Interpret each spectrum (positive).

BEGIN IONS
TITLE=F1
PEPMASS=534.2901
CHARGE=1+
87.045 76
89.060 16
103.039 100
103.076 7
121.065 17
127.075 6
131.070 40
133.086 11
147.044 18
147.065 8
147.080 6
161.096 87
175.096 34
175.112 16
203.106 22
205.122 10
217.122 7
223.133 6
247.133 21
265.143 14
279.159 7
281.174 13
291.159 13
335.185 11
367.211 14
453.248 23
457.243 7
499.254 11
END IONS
Ion C25H44NO11+, likely [M+NH4]+ of C25H40O11; structure open. Estimated probability 0.79. tR 7.1 min.
Annotated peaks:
  87.045 C4H7O2+
  89.060 C4H9O2+
  103.039 C4H7O3+
  103.076 C5H11O2+
  121.065 C8H9O+
  127.075 C7H11O2+
  131.070 C6H11O3+
  147.044 C9H7O2+
  147.065 C6H11O4+
  147.080 C10H11O+
  161.096 C11H13O+
  175.096 C8H15O4+
  175.112 C12H15O+
  203.106 C13H15O2+
  205.122 C13H17O2+
  217.122 C14H17O2+
  223.133 C13H19O3+
  247.133 C15H19O3+
  265.143 C15H21O4+
  279.159 C16H23O4+
  291.159 C17H23O4+
  457.243 C23H37O9+ loss of C2H7NO2
  499.254 C25H39O10+ loss of H2O + NH3

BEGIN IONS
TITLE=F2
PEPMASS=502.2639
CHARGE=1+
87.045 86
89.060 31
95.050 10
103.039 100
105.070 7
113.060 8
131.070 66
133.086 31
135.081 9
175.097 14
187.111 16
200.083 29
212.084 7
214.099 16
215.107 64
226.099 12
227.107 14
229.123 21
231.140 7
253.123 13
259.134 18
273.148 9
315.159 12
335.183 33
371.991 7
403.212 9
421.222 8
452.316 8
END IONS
Best ion formula, uncertain: C24H40NO10+. Estimated probability 0.63. tR 7.4 min.
Annotated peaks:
  87.045 C4H7O2+
  89.060 C4H9O2+
  95.050 C6H7O+
  103.039 C4H7O3+
  105.070 C8H9+
  113.060 C6H9O2+
  131.070 C6H11O3+
  135.081 C9H11O+
  175.097 C8H15O4+
  187.111 C13H15O+
  200.083 C13H12O2+•
  214.099 C14H14O2+•
  215.107 C14H15O2+
  226.099 C15H14O2+•
  227.107 C15H15O2+
  229.123 C15H17O2+
  253.123 C17H17O2+
  259.134 C16H19O3+
  273.148 C17H21O3+
  403.212 C23H31O6+ loss of CH9NO4
  421.222 C23H33O7+ loss of CH7NO3

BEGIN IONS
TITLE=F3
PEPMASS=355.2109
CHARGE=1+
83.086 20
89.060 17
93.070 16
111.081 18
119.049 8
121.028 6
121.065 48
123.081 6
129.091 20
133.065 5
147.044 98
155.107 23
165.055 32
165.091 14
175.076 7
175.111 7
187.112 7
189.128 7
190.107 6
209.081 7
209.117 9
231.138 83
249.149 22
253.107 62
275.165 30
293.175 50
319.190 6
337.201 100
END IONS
Ion C19H31O6+, likely [M+H]+ of C19H30O6; structure open. Likely class: Organooxygen compounds. Estimated probability 0.97. tR 7.5 min.
Annotated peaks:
  83.086 C6H11+
  89.060 C4H9O2+
  93.070 C7H9+
  111.081 C7H11O+
  119.049 C8H7O+
  121.028 C7H5O2+
  121.065 C8H9O+
  123.081 C8H11O+
  129.091 C7H13O2+
  133.065 C9H9O+
  147.044 C9H7O2+
  155.107 C9H15O2+
  165.055 C9H9O3+
  165.091 C10H13O2+
  175.076 C11H11O2+
  175.111 C12H15O+
  187.112 C13H15O+
  189.128 C13H17O+
  209.081 C11H13O4+
  209.117 C12H17O3+
  249.149 C15H21O3+
  253.107 C13H17O5+
  275.165 C17H23O3+ loss of C2H8O3
  293.175 C17H25O4+ loss of C2H6O2

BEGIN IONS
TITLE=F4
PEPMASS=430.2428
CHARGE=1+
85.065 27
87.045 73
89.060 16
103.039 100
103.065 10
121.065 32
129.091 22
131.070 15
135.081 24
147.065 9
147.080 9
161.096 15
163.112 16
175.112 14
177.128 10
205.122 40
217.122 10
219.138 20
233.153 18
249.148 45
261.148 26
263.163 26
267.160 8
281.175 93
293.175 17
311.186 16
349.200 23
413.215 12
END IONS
Best ion formula, uncertain: C21H36NO8+. This ion alone may not settle the call. Estimated probability 0.68. tR 7.5 min.
Annotated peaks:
  85.065 C5H9O+
  87.045 C4H7O2+
  89.060 C4H9O2+
  103.039 C4H7O3+
  121.065 C8H9O+
  129.091 C7H13O2+
  131.070 C6H11O3+
  135.081 C9H11O+
  147.065 C6H11O4+
  147.080 C10H11O+
  161.096 C11H13O+
  163.112 C11H15O+
  175.112 C12H15O+
  177.128 C12H17O+
  205.122 C13H17O2+
  217.122 C14H17O2+
  219.138 C14H19O2+
  233.153 C15H21O2+
  249.148 C15H21O3+
  267.160 C15H23O4+
  281.175 C16H25O4+
  293.175 C17H25O4+
  311.186 C17H27O5+

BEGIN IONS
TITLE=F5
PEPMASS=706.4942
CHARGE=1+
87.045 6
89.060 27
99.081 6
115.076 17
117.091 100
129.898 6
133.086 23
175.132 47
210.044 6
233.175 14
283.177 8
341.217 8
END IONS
Best ion formula, uncertain: C33H72NO14+. Estimated probability 0.66. tR 7.5 min.
Annotated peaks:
  87.045 C4H7O2+
  89.060 C4H9O2+
  99.081 C6H11O+
  115.076 C6H11O2+
  117.091 C6H13O2+
  175.132 C9H19O3+
  233.175 C12H25O4+
  341.217 C15H33O8+

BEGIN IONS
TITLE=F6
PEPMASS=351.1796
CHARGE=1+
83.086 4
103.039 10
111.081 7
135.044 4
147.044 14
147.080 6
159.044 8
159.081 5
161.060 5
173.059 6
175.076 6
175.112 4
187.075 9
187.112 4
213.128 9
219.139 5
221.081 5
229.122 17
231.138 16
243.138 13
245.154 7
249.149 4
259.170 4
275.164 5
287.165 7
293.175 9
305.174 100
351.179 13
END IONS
Ion formula C19H27O6+; adduct and structure open. tR 7.6 min.

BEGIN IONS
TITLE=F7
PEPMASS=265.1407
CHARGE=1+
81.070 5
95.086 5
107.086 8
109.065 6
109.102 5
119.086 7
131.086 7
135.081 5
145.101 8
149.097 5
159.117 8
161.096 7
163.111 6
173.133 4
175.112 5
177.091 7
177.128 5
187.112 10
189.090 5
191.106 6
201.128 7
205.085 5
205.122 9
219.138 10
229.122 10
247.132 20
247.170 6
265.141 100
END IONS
Best ion formula, uncertain: C13H22NaO4+. Estimated probability 0.60. tR 7.7 min.
Annotated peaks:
  81.070 C6H9+
  95.086 C7H11+
  107.086 C8H11+
  109.065 C7H9O+
  109.102 C8H13+
  119.086 C9H11+
  131.086 C10H11+
  135.081 C9H11O+
  145.101 C11H13+
  149.097 C10H13O+
  159.117 C12H15+
  161.096 C11H13O+
  163.111 C11H15O+
  173.133 C13H17+ loss of H5NaO4
  175.112 C12H15O+ loss of CH7NaO3
  177.091 C11H13O2+ loss of C2H9NaO2
  177.128 C12H17O+ loss of CH5NaO3
  187.112 C13H15O+ loss of H7NaO3
  191.106 C12H15O2+ loss of CH7NaO2
  205.122 C13H17O2+ loss of H5NaO2
  265.141 precursor

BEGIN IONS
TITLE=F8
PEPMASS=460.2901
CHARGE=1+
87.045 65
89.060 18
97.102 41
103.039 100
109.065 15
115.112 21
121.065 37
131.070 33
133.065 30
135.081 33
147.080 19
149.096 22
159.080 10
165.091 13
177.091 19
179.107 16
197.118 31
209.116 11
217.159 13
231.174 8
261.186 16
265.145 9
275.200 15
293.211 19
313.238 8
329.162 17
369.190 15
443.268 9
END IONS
Best ion formula, uncertain: C23H42NO8+. Estimated probability 0.87. tR 8.1 min.
Annotated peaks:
  87.045 C4H7O2+
  89.060 C4H9O2+
  97.102 C7H13+
  103.039 C4H7O3+
  109.065 C7H9O+
  115.112 C7H15O+
  121.065 C8H9O+
  131.070 C6H11O3+
  133.065 C9H9O+
  135.081 C9H11O+
  147.080 C10H11O+
  149.096 C10H13O+
  159.080 C11H11O+
  165.091 C10H13O2+
  177.091 C11H13O2+
  179.107 C11H15O2+
  197.118 C11H17O3+
  217.159 C15H21O+
  231.174 C16H23O+
  293.211 C18H29O3+
  313.238 C18H33O4+

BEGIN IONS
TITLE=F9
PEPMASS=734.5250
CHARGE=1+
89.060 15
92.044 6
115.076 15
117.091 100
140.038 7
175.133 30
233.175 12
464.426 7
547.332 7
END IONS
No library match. Formula: undetermined. Small ions: 117.091 C6H13O2+, 115.076 C6H11O2+, 89.060 C4H9O2+. Commonly read as 89.060 (polyethylene glycol unit), though other structures fit. tR 8.5 min.

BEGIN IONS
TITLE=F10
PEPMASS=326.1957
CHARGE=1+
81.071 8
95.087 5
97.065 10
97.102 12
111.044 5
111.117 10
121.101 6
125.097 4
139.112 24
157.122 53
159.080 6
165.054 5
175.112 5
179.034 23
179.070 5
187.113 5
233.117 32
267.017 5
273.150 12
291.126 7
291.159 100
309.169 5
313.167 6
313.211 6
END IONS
Ion C17H28NO5+, likely [M+NH4]+ of C17H24O5; structure open. Estimated probability 0.97. tR 8.5 min.
Annotated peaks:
  81.071 C6H9+
  95.087 C7H11+
  97.065 C6H9O+
  97.102 C7H13+
  111.044 C6H7O2+
  111.117 C8H15+
  121.101 C9H13+
  139.112 C9H15O+
  157.122 C9H17O2+
  159.080 C11H11O+
  165.054 C9H9O3+
  175.112 C12H15O+
  179.034 C9H7O4+
  179.070 C10H11O3+
  233.117 C14H17O3+ loss of C3H11NO2
  273.150 C17H21O3+ loss of 2 H2O + NH3

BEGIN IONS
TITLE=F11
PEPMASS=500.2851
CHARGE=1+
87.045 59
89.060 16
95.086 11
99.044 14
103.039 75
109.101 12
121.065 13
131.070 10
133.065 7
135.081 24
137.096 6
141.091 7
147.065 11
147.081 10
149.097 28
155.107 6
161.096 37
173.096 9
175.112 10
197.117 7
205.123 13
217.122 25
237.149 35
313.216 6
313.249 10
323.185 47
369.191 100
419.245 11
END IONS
Best ion formula, uncertain: C25H42NO9+. Estimated probability 0.55. tR 8.6 min.
Annotated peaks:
  87.045 C4H7O2+
  89.060 C4H9O2+
  95.086 C7H11+
  99.044 C5H7O2+
  103.039 C4H7O3+
  109.101 C8H13+
  121.065 C8H9O+
  131.070 C6H11O3+
  133.065 C9H9O+
  135.081 C9H11O+
  137.096 C9H13O+
  141.091 C8H13O2+
  147.065 C6H11O4+
  147.081 C10H11O+
  149.097 C10H13O+
  155.107 C9H15O2+
  161.096 C11H13O+
  173.096 C12H13O+
  175.112 C12H15O+
  197.117 C11H17O3+
  205.123 C13H17O2+
  217.122 C14H17O2+
  237.149 C14H21O3+
  323.185 C18H27O5+
  369.191 C19H29O7+
  419.245 C24H35O6+ loss of CH7NO3

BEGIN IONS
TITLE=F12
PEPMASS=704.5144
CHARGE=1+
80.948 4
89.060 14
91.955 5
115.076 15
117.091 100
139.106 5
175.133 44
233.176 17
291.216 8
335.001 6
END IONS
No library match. Formula: undetermined. Small ions: 117.091 C6H13O2+, 115.076 C6H11O2+, 89.060 C4H9O2+. tR 9.0 min.

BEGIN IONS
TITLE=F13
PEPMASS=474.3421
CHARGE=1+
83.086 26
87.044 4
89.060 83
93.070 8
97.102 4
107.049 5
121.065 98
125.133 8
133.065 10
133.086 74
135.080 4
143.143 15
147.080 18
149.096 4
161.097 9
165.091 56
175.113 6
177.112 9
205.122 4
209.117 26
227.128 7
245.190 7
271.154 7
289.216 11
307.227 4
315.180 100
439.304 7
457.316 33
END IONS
Ion C25H48NO7+, likely [M+NH4]+ of C25H44O7; structure open. Likely class: Benzene and substituted derivatives. Estimated probability 0.93. tR 9.1 min.
Annotated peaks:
  83.086 C6H11+
  93.070 C7H9+
  107.049 C7H7O+
  121.065 C8H9O+
  125.133 C9H17+
  133.065 C9H9O+
  135.080 C9H11O+
  143.143 C9H19O+
  147.080 C10H11O+
  161.097 C11H13O+
  165.091 C10H13O2+
  175.113 C12H15O+
  205.122 C13H17O2+
  227.128 C12H19O4+
  245.190 C17H25O+
  457.316 C25H45O7+ loss of NH3

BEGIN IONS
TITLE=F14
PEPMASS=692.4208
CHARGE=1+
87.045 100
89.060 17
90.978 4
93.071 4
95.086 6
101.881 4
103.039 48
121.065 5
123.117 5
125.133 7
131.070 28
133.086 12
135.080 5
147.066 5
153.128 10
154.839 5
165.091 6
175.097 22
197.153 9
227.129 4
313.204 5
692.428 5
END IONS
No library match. Tentative formulas, best first: C34H62NO13+ (score 0.71, explains 84%). If right, neutral C34H58O13, [M+NH4]+. If C34H62NO13+: fragments: 227.129 C12H19O4+, 197.153 C12H21O2+, 175.097 C8H15O4+, 165.091 C10H13O2+, 153.128 C10H17O+, 147.066 C6H11O4+, 135.080 C9H11O+, 131.070 C6H11O3+, 125.133 C9H17+, 123.117 C9H15+, 121.065 C8H9O+, 103.039 C4H7O3+, 95.086 C7H11+, 93.071 C7H9+, 89.060 C4H9O2+, 87.045 C4H7O2+. tR 9.4 min.

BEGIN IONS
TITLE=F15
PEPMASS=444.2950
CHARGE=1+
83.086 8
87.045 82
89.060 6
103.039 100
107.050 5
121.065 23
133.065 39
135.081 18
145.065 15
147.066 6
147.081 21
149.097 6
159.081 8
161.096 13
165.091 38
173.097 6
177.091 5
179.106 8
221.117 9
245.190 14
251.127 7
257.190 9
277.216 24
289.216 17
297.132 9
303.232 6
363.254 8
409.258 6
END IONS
Ion C23H42NO7+, likely [M+NH4]+ of C23H38O7; structure open. Estimated probability 0.85. tR 9.5 min.
Annotated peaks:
  83.086 C6H11+
  87.045 C4H7O2+
  89.060 C4H9O2+
  103.039 C4H7O3+
  107.050 C7H7O+
  121.065 C8H9O+
  133.065 C9H9O+
  135.081 C9H11O+
  145.065 C10H9O+
  147.066 C6H11O4+
  147.081 C10H11O+
  149.097 C10H13O+
  159.081 C11H11O+
  161.096 C11H13O+
  165.091 C10H13O2+
  173.097 C12H13O+
  177.091 C11H13O2+
  179.106 C11H15O2+
  221.117 C13H17O3+
  277.216 C18H29O2+
  303.232 C20H31O2+
  363.254 C22H35O4+ loss of CH7NO3

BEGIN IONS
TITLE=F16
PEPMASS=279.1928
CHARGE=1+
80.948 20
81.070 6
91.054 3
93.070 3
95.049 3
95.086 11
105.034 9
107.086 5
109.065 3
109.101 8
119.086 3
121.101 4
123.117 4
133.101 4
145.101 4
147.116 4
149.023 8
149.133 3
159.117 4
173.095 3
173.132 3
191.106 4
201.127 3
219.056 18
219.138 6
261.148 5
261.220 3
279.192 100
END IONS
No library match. Formula: undetermined. Small ions: 109.101 C8H13+, 95.086 C7H11+, 81.070 C6H9+. tR 9.6 min.

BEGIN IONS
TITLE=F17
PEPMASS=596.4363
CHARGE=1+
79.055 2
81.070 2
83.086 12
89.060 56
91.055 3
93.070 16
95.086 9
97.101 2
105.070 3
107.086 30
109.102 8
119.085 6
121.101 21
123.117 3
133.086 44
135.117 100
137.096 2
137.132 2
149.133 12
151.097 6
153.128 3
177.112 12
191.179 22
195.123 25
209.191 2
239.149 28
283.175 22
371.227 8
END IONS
Best ion formula, uncertain: C30H62NO10+. Estimated probability 0.52. tR 9.7 min.
Annotated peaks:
  83.086 C6H11+
  89.060 C4H9O2+
  93.070 C7H9+
  95.086 C7H11+
  107.086 C8H11+
  109.102 C8H13+
  119.085 C9H11+
  121.101 C9H13+
  135.117 C10H15+
  149.133 C11H17+
  151.097 C6H15O4+
  177.112 C8H17O4+
  191.179 C14H23+
  195.123 C8H19O5+
  239.149 C10H23O6+
  283.175 C12H27O7+

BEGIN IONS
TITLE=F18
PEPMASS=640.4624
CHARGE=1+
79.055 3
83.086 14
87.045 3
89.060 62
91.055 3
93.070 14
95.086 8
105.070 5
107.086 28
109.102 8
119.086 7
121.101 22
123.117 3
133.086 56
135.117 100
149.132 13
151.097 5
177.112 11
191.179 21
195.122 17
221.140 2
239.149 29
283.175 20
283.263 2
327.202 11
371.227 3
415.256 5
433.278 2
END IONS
Best ion formula, uncertain: C32H66NO11+. This spectrum alone may not be enough to confirm it. Estimated probability 0.79. tR 9.7 min.
Annotated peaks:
  83.086 C6H11+
  89.060 C4H9O2+
  93.070 C7H9+
  95.086 C7H11+
  105.070 C8H9+
  107.086 C8H11+
  109.102 C8H13+
  119.086 C9H11+
  121.101 C9H13+
  135.117 C10H15+
  149.132 C11H17+
  151.097 C6H15O4+
  177.112 C8H17O4+
  191.179 C14H23+
  239.149 C10H23O6+
  283.175 C12H27O7+
  327.202 C14H31O8+
  415.256 C18H39O10+

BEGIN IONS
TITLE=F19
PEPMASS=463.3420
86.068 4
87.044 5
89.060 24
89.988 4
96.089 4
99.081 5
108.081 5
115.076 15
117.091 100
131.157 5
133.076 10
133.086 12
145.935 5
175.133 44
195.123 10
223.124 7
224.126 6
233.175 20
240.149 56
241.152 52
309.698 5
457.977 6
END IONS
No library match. Formula: undetermined. Small ions: 117.091 C6H13O2+, 115.076 C6H11O2+, 108.081 C7H10N+, 89.060 C4H9O2+, 87.044 C4H7O2+. Commonly read as 89.060 (polyethylene glycol unit), though other structures fit. tR 9.7 min.

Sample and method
Source given for the study: environmental samples
Acquired on: Q Exactive
Preparation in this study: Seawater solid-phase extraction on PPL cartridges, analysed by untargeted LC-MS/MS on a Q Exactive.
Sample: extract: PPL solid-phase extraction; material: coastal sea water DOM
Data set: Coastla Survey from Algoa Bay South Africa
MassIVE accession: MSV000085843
